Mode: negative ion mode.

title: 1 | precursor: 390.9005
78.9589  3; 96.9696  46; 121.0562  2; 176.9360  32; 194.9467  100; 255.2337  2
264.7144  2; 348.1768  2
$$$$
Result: Reads as inorganic or metal-containing ion. (p = 0.80).

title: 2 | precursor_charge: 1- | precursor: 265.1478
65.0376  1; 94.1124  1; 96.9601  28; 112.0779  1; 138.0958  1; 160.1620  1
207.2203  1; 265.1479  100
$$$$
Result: Candidate ion formulas, none certain: C12H25O4S-, score 0.10.

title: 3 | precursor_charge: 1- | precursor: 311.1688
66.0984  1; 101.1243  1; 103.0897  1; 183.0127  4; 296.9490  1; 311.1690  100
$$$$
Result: Candidate ion formulas, none certain: C17H27O3S-, score 0.11.

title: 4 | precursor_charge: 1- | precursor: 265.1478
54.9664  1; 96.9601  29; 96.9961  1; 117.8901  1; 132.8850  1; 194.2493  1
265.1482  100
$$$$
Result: Candidate ion formulas, none certain: C12H25O4S-, score 0.26.

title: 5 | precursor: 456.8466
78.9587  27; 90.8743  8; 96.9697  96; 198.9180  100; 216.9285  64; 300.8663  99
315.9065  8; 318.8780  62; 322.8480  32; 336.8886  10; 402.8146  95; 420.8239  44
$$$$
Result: Reads as inorganic or metal-containing ion. (p = 0.80).

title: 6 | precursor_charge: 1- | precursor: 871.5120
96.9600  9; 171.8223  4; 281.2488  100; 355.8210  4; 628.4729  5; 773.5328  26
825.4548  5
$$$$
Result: Likely the lipid PI 34:1 (C43H81O13P, [M+Cl]-). Another ion of the same compound would help confirm this. (p = 0.87).
Fragment ions: m/z 281.2488 C18H33O2-

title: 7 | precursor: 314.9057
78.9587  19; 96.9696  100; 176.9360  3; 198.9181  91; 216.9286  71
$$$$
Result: Reads as inorganic or metal-containing ion. (p = 0.80).

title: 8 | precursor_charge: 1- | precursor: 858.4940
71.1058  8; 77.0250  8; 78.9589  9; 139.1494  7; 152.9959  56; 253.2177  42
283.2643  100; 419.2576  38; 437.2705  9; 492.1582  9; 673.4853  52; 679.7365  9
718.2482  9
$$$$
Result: Not annotated.

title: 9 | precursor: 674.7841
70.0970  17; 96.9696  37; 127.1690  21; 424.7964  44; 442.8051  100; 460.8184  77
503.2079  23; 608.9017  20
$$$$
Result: Reads as inorganic or metal-containing ion. (p = 0.80).

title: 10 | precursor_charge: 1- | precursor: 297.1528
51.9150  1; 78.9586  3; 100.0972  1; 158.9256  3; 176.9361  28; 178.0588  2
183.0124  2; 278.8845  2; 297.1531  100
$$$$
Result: Reads as inorganic or metal-containing ion. (p = 0.80).

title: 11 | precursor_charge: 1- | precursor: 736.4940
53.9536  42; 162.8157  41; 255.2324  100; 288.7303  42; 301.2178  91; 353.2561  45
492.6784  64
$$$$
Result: Likely the lipid PE 36:5 (C41H72NO8P, [M-H]-).

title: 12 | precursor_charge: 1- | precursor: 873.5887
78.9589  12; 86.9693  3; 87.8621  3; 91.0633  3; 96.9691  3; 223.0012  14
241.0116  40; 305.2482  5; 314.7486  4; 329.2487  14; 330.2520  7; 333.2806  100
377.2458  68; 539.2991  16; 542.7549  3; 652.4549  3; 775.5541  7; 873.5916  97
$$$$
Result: Tentatively the lipid PI O-38:3 (C47H87O12P, [M-H]-). (p = 0.57).
Fragment ions: m/z 873.5916 precursor; m/z 539.2991 C25H48O10P-; m/z 377.2458 C19H38O5P-; m/z 333.2806 C22H37O2-; m/z 329.2487 C22H33O2-; m/z 305.2482 C20H33O2-; m/z 241.0116 C6H10O8P-; m/z 223.0012 C6H8O7P-; m/z 78.9589 O3P-

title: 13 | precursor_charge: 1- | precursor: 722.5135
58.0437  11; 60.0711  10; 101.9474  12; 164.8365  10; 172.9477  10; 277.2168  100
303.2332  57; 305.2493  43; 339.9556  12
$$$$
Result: C41H73NO7P-; most likely C41H74NO7P as [M-H]-. No structure assigned. Class: Glycerophospholipids. (p = 0.84).
Fragment ions: m/z 305.2493 C20H33O2-; m/z 303.2332 C20H31O2-; m/z 277.2168 C18H29O2-

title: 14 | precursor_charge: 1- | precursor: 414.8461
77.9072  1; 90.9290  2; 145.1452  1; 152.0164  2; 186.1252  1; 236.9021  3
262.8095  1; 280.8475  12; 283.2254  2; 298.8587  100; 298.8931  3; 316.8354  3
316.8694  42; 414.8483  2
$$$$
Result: Reads as inorganic or metal-containing ion. (p = 0.80).

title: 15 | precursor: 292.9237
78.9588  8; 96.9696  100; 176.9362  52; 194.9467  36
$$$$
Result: Reads as inorganic or metal-containing ion. (p = 0.80).

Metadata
Sample origin: Homo sapiens
Mass spectrometer: Thermo Q Exactive Orbitrap
Material: LNCaP AI cells
Strain: LNCaP AI
Extract: butanol-methanol (1:1)
Method: negative polarity, reversed-phase C18
Sample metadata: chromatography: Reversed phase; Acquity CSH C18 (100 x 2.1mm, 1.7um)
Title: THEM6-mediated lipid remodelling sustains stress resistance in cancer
